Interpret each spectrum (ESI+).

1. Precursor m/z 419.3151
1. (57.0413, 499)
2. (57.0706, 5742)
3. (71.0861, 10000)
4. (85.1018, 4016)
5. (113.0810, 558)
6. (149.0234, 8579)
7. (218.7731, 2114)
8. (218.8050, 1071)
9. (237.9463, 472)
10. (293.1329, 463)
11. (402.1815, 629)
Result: Ion C26H43O4+, likely [M+H]+ of C26H42O4; structure open. Likely class: Benzene and substituted derivatives. Confidence 0.96. RT = 357 s.
Peak formulas, by exact mass: 57.0706 C4H9+; 71.0861 C5H11+; 85.1018 C6H13+; 149.0234 C8H5O3+
Structure candidates for C26H42O4 [M+H]+, most likely first: Diisononyl phthalate, CC(C)CCCCCCOC(=O)c1ccccc1C(=O)OCCCCCCC(C)C, p=0.30; Bis(3,5,5-trimethylhexyl) phthalate, CC(CCOC(=O)c1ccccc1C(=O)OCCC(C)CC(C)(C)C)CC(C)(C)C, p=0.05; bis(2,4-dimethylheptyl) benzene-1,2-dicarboxylate, CCCC(C)CC(C)COC(=O)c1ccccc1C(=O)OCC(C)CC(C)CCC, p=0.03; other, p=0.62

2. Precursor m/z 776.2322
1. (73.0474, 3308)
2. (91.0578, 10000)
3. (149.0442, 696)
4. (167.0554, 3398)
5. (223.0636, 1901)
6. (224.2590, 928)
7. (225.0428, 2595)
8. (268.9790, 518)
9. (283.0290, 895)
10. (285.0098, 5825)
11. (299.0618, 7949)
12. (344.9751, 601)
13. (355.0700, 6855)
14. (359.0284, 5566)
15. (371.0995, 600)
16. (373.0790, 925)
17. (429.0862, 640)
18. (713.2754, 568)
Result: Reads as siloxane background ion. Confidence 0.95. RT = 412 s

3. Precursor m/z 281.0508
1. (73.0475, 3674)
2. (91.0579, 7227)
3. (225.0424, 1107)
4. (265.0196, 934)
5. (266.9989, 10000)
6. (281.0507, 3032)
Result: Reads as siloxane background ion. Confidence 0.95. RT = 363 s

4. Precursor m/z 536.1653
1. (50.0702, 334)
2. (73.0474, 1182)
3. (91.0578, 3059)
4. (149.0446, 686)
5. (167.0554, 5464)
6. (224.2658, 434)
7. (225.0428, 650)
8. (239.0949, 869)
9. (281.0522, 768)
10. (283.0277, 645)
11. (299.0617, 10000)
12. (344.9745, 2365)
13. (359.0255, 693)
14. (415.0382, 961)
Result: Reads as siloxane background ion. Confidence 0.95. RT = 451 s

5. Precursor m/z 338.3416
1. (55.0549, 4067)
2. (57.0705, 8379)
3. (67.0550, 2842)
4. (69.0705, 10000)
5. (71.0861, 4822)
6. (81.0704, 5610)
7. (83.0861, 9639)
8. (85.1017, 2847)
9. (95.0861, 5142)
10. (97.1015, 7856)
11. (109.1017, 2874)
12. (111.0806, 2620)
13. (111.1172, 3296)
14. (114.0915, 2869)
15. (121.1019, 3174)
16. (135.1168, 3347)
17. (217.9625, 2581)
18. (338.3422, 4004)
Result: Ion C22H44NO+, likely [M+H]+ of C22H43NO; structure open. Confidence 0.92. RT = 391 s.
Peak formulas, by exact mass: 55.0549 C4H7+; 57.0705 C4H9+; 67.0550 C5H7+; 69.0705 C5H9+; 71.0861 C5H11+; 81.0704 C6H9+; 83.0861 C6H11+; 85.1017 C6H13+; 95.0861 C7H11+; 97.1015 C7H13+; 109.1017 C8H13+; 111.0806 C7H11O+; 111.1172 C8H15+; 114.0915 C6H12NO+; 121.1019 C9H13+; 135.1168 C10H15+; 338.3422 precursor

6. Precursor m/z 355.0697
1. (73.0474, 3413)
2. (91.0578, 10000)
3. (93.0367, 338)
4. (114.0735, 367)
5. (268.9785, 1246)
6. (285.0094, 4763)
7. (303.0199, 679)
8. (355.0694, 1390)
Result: Reads as siloxane background ion. Confidence 0.95. RT = 373 s

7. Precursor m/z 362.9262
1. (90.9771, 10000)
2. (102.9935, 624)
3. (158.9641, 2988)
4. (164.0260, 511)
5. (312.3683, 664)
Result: Reads as inorganic or metal-containing ion. Confidence 0.65. RT = 445 s

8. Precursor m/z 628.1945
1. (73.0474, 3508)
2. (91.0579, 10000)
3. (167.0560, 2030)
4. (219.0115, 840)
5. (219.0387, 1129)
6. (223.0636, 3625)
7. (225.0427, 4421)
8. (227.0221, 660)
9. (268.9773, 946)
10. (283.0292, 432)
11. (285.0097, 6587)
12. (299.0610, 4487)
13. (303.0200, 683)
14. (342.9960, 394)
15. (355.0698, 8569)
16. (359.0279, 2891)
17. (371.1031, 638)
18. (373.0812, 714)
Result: Reads as siloxane background ion. Confidence 0.95. RT = 384 s

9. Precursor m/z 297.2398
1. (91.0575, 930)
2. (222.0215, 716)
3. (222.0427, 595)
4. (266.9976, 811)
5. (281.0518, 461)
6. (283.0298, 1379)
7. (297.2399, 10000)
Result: Reads as siloxane background ion. Confidence 0.95. RT = 357 s

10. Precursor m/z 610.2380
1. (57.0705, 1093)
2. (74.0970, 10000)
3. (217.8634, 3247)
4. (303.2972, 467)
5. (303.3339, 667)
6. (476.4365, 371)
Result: Fragments with one fitting formula: 74.0970 C4H12N+, 57.0705 C4H9+. No confident formula. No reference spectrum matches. RT = 374 s

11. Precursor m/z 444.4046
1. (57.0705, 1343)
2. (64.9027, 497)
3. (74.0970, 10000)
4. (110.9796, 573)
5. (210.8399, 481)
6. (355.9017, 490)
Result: Tentative composition C26H54NO4+. Confidence 0.89. RT = 393 s.
Peak formulas, by exact mass: 57.0705 C4H9+; 74.0970 C4H12N+
Structure candidates for C26H53NO4 [M+H]+, most likely first: (1-hydroxy-3-octadecoxypropan-2-yl) N-butylcarbamate, CCCCCCCCCCCCCCCCCCOCC(CO)OC(=O)NCCCC, p=0.17; other, p=0.83

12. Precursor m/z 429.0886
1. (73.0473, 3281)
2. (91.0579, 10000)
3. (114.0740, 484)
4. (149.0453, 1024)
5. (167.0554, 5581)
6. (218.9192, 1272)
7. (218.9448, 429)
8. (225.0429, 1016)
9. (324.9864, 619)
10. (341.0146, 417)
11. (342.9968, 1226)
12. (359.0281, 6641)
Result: Reads as siloxane background ion. Confidence 0.95. RT = 377 s

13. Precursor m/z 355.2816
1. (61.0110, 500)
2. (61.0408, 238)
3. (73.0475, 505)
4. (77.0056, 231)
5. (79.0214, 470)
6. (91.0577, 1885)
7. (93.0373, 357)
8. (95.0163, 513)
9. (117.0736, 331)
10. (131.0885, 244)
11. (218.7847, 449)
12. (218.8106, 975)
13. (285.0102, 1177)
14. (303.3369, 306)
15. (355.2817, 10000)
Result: Ion formula C19H40NaO4+; adduct and structure open. This ion alone may not settle the call. RT = 362 s

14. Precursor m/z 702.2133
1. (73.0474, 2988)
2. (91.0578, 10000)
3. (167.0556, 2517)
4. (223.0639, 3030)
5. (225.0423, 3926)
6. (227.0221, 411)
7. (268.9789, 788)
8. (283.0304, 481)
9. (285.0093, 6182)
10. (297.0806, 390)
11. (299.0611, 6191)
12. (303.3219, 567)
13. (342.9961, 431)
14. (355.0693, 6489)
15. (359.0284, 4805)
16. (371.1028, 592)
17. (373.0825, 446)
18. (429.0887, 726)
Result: Reads as siloxane background ion. Confidence 0.95. RT = 395 s

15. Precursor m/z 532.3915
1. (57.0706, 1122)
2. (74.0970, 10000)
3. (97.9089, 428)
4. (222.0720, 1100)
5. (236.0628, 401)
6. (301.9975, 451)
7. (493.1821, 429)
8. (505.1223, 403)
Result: Tentative composition C32H55NO3P+. Likely class: Benzene and substituted derivatives. This scan alone may not settle the call. Confidence 0.89. RT = 391 s.
Peak formulas, by exact mass: 57.0706 C4H9+

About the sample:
Instrument: Q Exactive HF
Method: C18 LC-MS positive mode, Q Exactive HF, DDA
Run type: blank
Study: Botrytis-Bacillus - Interaction
